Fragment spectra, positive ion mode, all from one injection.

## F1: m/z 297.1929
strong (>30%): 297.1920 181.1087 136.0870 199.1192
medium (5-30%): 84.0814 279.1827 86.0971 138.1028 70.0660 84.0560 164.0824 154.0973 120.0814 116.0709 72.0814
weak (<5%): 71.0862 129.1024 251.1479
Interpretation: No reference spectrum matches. Candidate ion formulas, none certain: C14H25N4O3+ 0.75. If right, neutral C14H24N4O3, [M+H]+. Under C14H25N4O3+: fragment formulas: 279.1827 C14H23N4O2+, 199.1192 C8H15N4O2+, 181.1087 C8H13N4O+, 164.0824 C8H10N3O+, 154.0973 C7H12N3O+, 138.1028 C7H12N3+, 136.0870 C7H10N3+, 129.1024 C6H13N2O+, 120.0814 C8H10N+, 116.0709 C5H10NO2+, 86.0971 C5H12N+, 84.0814 C5H10N+, 84.0560 C3H6N3+, 72.0814 C4H10N+, 71.0862 C5H11+, 70.0660 C4H8N+. Precursor loses H2O to 279.1827. tR 143 s.

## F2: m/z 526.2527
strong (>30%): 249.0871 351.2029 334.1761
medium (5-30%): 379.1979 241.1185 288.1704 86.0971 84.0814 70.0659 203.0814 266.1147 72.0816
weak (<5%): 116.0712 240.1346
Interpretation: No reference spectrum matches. No confident formula. Low-mass fragments fit 86.0971 C5H12N+, 84.0814 C5H10N+, 72.0816 C4H10N+, 70.0659 C4H8N+. tR 143 s.

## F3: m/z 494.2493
strong (>30%): 351.1556 [C17H23N2O6+] 70.0659 [C4H8N+] 86.0971 [C5H12N+] 84.0815 [C5H10N+] 72.0816 [C4H10N+] 180.1018 [C10H14NO2+] 129.1025 [C6H13N2O+]
medium (5-30%): 292.1191 [C15H18NO5+] 116.0709 [C5H10NO2+] 120.0814 [C8H10N+] 110.0719 [C5H8N3+] 233.1290 [C13H17N2O2+] 192.1018 [C11H14NO2+] 334.1279 [C17H20NO6+] 332.0854 291.1335 [C15H19N2O4+] 130.0869 [C6H12NO2+] 251.1404 [C13H19N2O3+]
Interpretation: Ion formula probably C24H36N3O8+. Confidence 0.59. tR 145 s.

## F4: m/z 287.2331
strong (>30%): 287.2329 [C15H31N2O3+ precursor] 84.0814 [C5H10N+] 130.0864 [C6H12NO2+]
medium (5-30%): 86.0969 [C5H12N+] 70.0660 [C4H8N+] 129.1026 [C6H13N2O+] 203.1759 [C10H23N2O2+] 199.1809 [C11H23N2O+] 217.1913 [C11H25N2O2+] 72.0815 [C4H10N+] 120.0810 [C8H10N+] 154.1592 [C10H20N+] 185.1652 [C10H21N2O+] 140.1436 [C9H18N+] 69.0704 [C5H9+] 87.0445 [C4H7O2+] 81.0340 [C5H5O+]
weak (<5%): 116.0710 [C5H10NO2+]
Interpretation: Ion C15H31N2O3+, likely [M+H]+ of C15H30N2O3; structure open. Likely class: Carboxylic acids and derivatives. Confidence 0.80. tR 144 s.

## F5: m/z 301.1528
strong (>30%): 301.1524 [C15H22N2NaO3+ precursor]
medium (5-30%): 84.0814 [C5H10N+] 86.0970 [C5H12N+] 70.0659 [C4H8N+] 255.0652 116.0708 [C5H10NO2+] 72.0814 [C4H10N+] 129.1025 [C6H13N2O+]
weak (<5%): 149.0597 [C9H9O2+] 214.1438 [C11H20NO3+] 110.0716 283.1066 242.0571 115.0869 [C5H11N2O+] 120.0807 [C8H10N+] 84.0452 [C4H6NO+] 130.0867 [C6H12NO2+] 255.1111 [C13H16N2NaO2+]
Interpretation: Tentatively H-Leu-Phe-OH, CC(C)CC(N)C(=O)NC(Cc1ccccc1)C(=O)O or a related isomer (C15H22N2O3, [M+Na]+). Likely class: Carboxylic acids and derivatives. Confidence 0.58. tR 144 s.
Chance of each structure for C15H22N2O3 [M+Na]+: H-Leu-Phe-OH, CC(C)CC(N)C(=O)NC(Cc1ccccc1)C(=O)O: 0.45; not listed: 0.55

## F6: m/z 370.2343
strong (>30%): 370.2344 [C18H32N3O5+ precursor] 84.0815 [C5H10N+] 110.0717 [C5H8N3+] 86.0971 [C5H12N+] 70.0659 [C4H8N+]
medium (5-30%): 116.0713 [C5H10NO2+] 72.0815 [C4H10N+] 324.2295 [C17H30N3O3+] 136.0760 [C8H10NO+] 84.0449 [C4H6NO+] 156.0775 [C6H10N3O2+] 120.0813 [C8H10N+] 129.1028 [C6H13N2O+] 130.0867 [C6H12NO2+] 56.0504 [C3H6N+] 95.0612 [C5H7N2+] 130.0500 [C5H8NO3+] 104.0537
Interpretation: Ion formula probably C18H32N3O5+. A better scan would help confirm this. Confidence 0.82. tR 144 s.

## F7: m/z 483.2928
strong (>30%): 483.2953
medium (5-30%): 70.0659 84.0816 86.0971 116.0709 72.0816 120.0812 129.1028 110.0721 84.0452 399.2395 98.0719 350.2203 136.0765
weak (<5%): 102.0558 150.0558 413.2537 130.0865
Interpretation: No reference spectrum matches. Candidate ion formulas, none certain: C22H39N6O6+ 0.10. Low-mass fragments fit 136.0765 C8H10NO+, 130.0865 C6H12NO2+, 129.1028 C6H13N2O+, 120.0812 C8H10N+, 116.0709 C5H10NO2+, 102.0558 C4H8NO2+, 86.0971 C5H12N+, 84.0816 C5H10N+, 84.0452 C4H6NO+, 72.0816 C4H10N+, 70.0659 C4H8N+. Commonly read as 136.0765 (tyrosine immonium), 120.0812 (phenylalanine immonium), 86.0971 (leucine or isoleucine immonium), though other structures fit. tR 147 s.

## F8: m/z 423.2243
strong (>30%): 86.0971 [C5H12N+] 84.0815 [C5H10N+] 70.0659 [C4H8N+] 129.1026 [C6H13N2O+] 72.0815 [C4H10N+]
medium (5-30%): 116.0709 [C5H10NO2+] 136.0757 [C8H10NO+] 423.2216 [C20H31N4O6+ precursor] 130.0866 [C6H12NO2+] 120.0810 [C8H10N+] 110.0718 [C5H8N3+] 84.0451 [C4H6NO+] 126.0920 [C7H12NO+] 74.0606 [C3H8NO+] 195.1126 [C10H15N2O2+] 132.1021 [C6H14NO2+] 95.0611 [C5H7N2+] 147.1127 [C6H15N2O2+]
Interpretation: Ion C20H31N4O6+, likely [M+H]+ of C20H30N4O6; structure open. Confidence 0.75. tR 145 s.

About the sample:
Source: Homo sapiens
MS platform: Q Exactive
Extract: methanol-water (1:1)
Time: visit T1
Material: feces
Treatment: anti-inflammatory diet
Method: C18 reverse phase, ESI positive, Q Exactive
Clinical group: rheumatoid arthritis
Project: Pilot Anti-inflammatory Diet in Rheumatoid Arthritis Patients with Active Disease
Keywords: rheumatoid arthritis, diet
